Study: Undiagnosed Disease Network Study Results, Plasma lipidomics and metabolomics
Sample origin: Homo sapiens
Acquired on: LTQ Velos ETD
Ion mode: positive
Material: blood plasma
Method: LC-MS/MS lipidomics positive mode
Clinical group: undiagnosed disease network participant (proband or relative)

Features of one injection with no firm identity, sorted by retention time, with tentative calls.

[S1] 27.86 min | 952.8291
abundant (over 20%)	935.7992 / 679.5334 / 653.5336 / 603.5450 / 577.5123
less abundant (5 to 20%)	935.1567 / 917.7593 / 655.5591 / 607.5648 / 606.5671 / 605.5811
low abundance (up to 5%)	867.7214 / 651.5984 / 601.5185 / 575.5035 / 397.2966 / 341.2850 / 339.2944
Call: Best ion formula, uncertain: C61H110NO6+. This scan alone may not settle the call.

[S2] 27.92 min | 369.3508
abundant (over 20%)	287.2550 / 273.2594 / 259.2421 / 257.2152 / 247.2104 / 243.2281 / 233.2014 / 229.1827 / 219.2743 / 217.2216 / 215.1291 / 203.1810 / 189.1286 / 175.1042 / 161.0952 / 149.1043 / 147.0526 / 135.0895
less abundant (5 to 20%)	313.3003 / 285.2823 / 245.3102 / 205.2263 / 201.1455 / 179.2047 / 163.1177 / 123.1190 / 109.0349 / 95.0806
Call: Best ion formula, uncertain: C27H45+. This scan alone may not settle the call. Much of the strong signal is not assigned to this ion.

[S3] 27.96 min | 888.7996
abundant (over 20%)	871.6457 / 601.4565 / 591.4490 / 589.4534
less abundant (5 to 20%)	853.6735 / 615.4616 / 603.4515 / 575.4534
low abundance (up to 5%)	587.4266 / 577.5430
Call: The ion is C56H106NO6+. This scan alone may not settle the call. Much of the strong signal is not assigned to this ion.

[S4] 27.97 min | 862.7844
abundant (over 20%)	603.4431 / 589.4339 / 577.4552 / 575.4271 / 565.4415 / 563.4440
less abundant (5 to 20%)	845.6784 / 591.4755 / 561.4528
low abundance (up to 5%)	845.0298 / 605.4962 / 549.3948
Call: The ion is C54H104NO6+. This scan alone may not settle the call. Much of the strong signal is not assigned to this ion.

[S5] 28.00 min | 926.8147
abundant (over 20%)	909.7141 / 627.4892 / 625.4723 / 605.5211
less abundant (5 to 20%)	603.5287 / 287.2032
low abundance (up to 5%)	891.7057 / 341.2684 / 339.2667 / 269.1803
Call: The ion is C59H108NO6+. This scan alone may not settle the call. Much of the strong signal is not assigned to this ion.

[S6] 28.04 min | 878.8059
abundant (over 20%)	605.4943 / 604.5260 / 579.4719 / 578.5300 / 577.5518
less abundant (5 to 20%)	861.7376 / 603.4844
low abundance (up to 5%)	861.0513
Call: Best ion formula, uncertain: C55H106NO6+. The selected precursor is its M+2 isotope peak.

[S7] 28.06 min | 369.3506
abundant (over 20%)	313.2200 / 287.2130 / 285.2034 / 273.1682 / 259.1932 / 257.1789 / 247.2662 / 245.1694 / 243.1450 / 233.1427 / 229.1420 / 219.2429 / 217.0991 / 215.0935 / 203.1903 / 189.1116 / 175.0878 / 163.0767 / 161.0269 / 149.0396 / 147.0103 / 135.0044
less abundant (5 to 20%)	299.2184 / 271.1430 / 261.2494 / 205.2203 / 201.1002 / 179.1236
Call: The ion is C27H45+. This scan alone may not settle the call. Much of the strong signal is not assigned to this ion.

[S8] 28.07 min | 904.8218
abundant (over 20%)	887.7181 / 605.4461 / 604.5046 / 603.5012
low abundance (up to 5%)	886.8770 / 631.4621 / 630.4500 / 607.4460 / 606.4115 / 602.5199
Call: Best ion formula, uncertain: C57H108NO6+. The selected precursor is its M+2 isotope peak.

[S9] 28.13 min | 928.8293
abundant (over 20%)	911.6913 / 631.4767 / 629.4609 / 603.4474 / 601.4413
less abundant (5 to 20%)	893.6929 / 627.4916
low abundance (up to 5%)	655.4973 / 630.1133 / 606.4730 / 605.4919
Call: The ion is C59H110NO6+. This scan alone may not settle the call. Much of the strong signal is not assigned to this ion.

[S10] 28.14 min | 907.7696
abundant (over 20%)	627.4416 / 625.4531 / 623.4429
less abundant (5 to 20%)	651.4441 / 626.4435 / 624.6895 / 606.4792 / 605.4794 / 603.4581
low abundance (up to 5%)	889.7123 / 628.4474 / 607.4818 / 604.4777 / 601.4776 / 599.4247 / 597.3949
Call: The ion is C57H104NaO6+. This scan alone may not settle the call. Much of the strong signal is not assigned to this ion.

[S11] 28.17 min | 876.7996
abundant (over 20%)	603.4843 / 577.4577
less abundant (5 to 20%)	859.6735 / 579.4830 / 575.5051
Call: Best ion formula, uncertain: C55H106NO6+. This scan alone may not settle the call. Much of the strong signal is not assigned to this ion.

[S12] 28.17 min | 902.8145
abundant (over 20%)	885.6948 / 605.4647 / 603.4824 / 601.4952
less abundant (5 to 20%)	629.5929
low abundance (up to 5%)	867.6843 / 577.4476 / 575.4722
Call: Best ion formula, uncertain: C57H108NO6+.

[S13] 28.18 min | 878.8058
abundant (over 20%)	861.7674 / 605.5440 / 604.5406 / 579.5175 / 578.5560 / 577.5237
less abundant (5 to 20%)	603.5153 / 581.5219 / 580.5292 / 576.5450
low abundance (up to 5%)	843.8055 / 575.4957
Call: Best ion formula, uncertain: C55H106NO6+. The selected precursor is its M+2 isotope peak.

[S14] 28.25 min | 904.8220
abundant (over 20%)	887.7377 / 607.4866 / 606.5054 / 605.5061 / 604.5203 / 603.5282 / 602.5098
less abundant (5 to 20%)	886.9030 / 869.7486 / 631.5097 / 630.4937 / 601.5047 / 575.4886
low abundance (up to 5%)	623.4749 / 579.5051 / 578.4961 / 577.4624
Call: The ion is C57H108NO6+. The selected precursor is its M+2 isotope peak.

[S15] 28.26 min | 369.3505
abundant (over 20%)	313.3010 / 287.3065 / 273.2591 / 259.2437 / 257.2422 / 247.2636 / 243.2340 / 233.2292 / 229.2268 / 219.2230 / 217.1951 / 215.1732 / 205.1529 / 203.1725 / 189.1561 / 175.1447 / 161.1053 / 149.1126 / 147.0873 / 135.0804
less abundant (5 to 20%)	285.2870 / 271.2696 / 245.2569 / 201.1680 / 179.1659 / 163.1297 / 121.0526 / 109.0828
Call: Best ion formula, uncertain: C27H45+. This scan alone may not settle the call. Much of the strong signal is not assigned to this ion.

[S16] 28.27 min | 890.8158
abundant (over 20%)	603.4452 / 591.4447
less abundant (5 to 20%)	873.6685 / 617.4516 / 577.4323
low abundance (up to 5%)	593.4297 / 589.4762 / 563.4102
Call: The ion is C56H108NO6+. This scan alone may not settle the call. Much of the strong signal is not assigned to this ion.

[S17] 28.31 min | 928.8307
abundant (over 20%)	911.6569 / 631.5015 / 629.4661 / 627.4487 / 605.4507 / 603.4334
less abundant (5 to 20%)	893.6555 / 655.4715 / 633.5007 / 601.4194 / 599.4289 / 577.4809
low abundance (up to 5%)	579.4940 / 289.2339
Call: Best ion formula, uncertain: C59H110NO6+. Much of the strong signal is not assigned to this ion.

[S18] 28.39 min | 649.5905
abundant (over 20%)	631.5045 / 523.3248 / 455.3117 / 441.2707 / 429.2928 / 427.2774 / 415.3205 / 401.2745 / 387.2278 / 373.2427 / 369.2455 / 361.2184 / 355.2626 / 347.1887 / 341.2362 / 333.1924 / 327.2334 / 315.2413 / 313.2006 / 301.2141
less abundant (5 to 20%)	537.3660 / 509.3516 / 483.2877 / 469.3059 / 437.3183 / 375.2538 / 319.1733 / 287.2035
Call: Best ion formula, uncertain: C45H77O2+. This scan alone may not settle the call. Much of the strong signal is not assigned to this ion.

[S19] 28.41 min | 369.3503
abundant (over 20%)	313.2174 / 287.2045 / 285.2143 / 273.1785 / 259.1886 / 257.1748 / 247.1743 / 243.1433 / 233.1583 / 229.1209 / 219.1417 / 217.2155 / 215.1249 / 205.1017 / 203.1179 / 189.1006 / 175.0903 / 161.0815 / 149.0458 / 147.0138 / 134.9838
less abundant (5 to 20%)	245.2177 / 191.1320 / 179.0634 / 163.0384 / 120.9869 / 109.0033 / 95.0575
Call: Best ion formula, uncertain: C27H45+. This scan alone may not settle the call. Much of the strong signal is not assigned to this ion.
